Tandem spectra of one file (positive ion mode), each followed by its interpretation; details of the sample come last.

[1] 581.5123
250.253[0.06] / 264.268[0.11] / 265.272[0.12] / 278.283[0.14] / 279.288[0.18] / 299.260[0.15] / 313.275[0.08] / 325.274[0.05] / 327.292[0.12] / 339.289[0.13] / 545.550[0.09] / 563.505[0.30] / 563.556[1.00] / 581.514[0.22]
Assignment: Ion formula probably C36H69O5+. Some main peaks are unassigned, so the spectrum may be mixed. Retention 463 s.

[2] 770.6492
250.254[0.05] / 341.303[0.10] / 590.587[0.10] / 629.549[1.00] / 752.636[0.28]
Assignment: Composition C45H88NO8+; not identified further. Retention 464 s.

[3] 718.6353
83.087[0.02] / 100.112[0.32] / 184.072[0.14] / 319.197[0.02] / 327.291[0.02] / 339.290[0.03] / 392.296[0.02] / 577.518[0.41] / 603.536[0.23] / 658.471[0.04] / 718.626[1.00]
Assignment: Formula candidates: C45H84NO5+ (score 0.70, explains 75%). Fragments with one fitting formula: 100.112 C6H14N+. Retention 466 s.

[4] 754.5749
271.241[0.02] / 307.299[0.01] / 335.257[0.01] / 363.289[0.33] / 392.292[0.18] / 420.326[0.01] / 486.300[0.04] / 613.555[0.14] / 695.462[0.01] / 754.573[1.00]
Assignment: A weak lead: PE O-38:4, C43H80NO7P, [M+H]+. (p = 0.59). Retention 466 s.

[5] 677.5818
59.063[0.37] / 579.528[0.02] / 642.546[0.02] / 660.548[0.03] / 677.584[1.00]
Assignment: Ion formula probably C41H77N2O5+. Another ion of the same compound would help confirm this. Retention 468 s.

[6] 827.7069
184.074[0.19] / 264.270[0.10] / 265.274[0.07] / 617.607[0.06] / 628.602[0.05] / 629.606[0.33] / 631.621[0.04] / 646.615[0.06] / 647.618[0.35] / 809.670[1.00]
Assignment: Ion formula probably C48H95N2O8+. Another ion of the same compound would help confirm this. (p = 0.83). Retention 469 s.

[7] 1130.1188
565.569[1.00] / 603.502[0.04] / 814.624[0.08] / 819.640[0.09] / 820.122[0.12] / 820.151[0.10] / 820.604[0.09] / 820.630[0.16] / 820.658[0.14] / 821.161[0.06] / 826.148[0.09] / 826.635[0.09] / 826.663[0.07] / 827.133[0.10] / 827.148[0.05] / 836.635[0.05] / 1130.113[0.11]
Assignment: Ion formula probably C72H145N4O4+. Another ion of the same compound would help confirm this. Some main peaks are unassigned, so the spectrum may be mixed. Retention 469 s.

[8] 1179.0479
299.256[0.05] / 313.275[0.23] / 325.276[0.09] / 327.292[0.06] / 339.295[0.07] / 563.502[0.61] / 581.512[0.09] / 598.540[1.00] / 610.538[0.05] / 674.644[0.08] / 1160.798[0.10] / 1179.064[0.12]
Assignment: Composition C72H140NO10+; not identified further. Another ion of the same compound would help confirm this. Some main peaks are unassigned, so the spectrum may be mixed. Retention 470 s.

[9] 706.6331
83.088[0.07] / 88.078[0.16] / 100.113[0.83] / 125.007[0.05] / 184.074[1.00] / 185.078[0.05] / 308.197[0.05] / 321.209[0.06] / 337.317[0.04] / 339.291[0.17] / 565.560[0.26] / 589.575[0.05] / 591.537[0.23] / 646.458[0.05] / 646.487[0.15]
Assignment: Formula candidates: C44H84NO5+ (score 0.72, explains 64%). Fragments with one fitting formula: 100.113 C6H14N+. Retention 474 s.

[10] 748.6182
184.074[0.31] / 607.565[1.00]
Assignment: Ion C42H87NO7P+, likely [M+H]+ of C42H86NO7P; structure open. This scan alone may not settle the call. (p = 0.75). Retention 474 s.

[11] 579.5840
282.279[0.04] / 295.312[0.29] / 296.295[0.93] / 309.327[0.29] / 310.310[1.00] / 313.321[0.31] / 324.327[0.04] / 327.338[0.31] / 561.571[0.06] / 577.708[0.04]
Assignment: Likely N-[2-(heptadecanoylamino)ethyl]octadecanamide, CCCCCCCCCCCCCCCCCC(=O)NCCNC(=O)CCCCCCCCCCCCCCCC or a close isomer (C37H74N2O2, [M+H]+). Class: Fatty Acyls. (p = 0.74). Retention 478 s.
Ranked candidates for C37H74N2O2 [M+H]+: 0.74 N-[2-(heptadecanoylamino)ethyl]octadecanamide, CCCCCCCCCCCCCCCCCC(=O)NCCNC(=O)CCCCCCCCCCCCCCCC; 0.26 other

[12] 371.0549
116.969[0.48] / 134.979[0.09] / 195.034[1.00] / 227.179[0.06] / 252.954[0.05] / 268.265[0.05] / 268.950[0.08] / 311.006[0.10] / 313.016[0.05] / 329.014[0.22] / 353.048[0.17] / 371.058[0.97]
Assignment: Likely metal adduct ion. This scan alone may not settle the call. (p = 0.75). Retention 480 s.

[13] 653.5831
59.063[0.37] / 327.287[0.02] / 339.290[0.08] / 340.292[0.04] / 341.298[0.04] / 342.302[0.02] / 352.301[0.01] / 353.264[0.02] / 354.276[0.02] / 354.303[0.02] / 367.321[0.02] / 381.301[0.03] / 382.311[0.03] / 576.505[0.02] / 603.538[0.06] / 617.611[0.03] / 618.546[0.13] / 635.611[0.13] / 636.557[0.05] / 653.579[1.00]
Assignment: Ion formula probably C39H77N2O5+. Another ion of the same compound would help confirm this. Retention 481 s.

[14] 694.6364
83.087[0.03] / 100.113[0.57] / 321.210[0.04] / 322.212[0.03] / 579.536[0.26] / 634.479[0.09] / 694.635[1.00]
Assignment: Formula candidates: C43H84NO5+ (score 0.51, explains 72%). Fragments with one fitting formula: 100.113 C6H14N+, 83.087 C6H11+. Retention 482 s.

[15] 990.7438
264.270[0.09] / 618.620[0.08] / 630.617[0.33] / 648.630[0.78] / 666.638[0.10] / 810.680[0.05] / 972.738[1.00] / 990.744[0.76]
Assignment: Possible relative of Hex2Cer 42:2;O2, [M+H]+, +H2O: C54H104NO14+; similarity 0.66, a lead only. Neutral losses: H2O to 972.738. Retention 483 s.

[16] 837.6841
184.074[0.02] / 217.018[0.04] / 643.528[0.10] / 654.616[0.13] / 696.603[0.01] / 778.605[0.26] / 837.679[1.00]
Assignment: Ion C47H95N2NaO6P+, likely [M+Na]+ of C47H95N2O6P; structure open. (p = 0.86). Retention 487 s.

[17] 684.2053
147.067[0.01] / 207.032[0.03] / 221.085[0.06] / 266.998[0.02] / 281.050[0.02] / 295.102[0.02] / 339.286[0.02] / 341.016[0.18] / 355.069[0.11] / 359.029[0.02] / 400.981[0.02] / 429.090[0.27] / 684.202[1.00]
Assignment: Likely siloxane background ion. (p = 0.95). Retention 490 s.

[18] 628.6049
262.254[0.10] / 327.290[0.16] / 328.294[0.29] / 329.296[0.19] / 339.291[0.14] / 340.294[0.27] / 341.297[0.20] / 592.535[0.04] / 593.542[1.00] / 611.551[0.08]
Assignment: Ion formula probably C42H78NO2+. Another ion of the same compound would help confirm this. Some main peaks are unassigned, so the spectrum may be mixed. Retention 491 s.

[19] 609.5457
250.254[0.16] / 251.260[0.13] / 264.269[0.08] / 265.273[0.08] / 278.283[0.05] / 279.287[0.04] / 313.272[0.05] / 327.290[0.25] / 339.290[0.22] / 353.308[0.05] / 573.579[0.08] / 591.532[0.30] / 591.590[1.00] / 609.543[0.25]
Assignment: Ion formula probably C38H73O5+. This scan alone may not settle the call. Some main peaks are unassigned, so the spectrum may be mixed. Retention 494 s.

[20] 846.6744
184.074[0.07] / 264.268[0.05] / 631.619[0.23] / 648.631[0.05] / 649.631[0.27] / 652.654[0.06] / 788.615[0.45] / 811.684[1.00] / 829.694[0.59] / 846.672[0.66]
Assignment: Ion formula probably C49H94NNaO6P+. Another ion of the same compound would help confirm this. (p = 0.74). Retention 495 s.

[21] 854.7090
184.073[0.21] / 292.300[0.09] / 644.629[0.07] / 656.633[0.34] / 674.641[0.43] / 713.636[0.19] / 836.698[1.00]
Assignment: A weak lead: HexCer 44:2;O3, C50H95NO9, [M+H]+. (p = 0.50). Retention 498 s.

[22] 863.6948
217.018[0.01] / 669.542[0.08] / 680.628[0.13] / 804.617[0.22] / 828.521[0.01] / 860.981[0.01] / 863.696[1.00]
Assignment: Composition C49H97N2NaO6P+; not identified further. Retention 508 s.

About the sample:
Source: Homo sapiens
This injection: material: cultured liver cells; strain: HepG2; method: positive mode QTOF
Data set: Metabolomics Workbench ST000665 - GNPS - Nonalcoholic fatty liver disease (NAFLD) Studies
